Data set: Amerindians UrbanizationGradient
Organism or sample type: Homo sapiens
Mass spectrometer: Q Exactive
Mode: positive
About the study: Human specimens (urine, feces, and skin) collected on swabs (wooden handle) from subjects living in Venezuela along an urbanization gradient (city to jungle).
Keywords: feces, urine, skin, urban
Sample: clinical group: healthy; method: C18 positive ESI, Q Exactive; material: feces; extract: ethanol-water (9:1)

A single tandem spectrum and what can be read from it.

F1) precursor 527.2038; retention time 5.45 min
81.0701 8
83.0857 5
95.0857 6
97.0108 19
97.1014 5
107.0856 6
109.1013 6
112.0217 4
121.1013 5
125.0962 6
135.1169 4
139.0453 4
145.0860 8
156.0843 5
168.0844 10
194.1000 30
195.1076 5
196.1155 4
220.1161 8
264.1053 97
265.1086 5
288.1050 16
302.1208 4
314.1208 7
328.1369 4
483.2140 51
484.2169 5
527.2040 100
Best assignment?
Possibly a dimer of the ion at 264.1053. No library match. No confident formula. Mass differences fit CO2 to 483.2140. By mass alone: 109.1013 C8H13+, 107.0856 C8H11+, 97.1014 C7H13+, 95.0857 C7H11+, 81.0701 C6H9+.
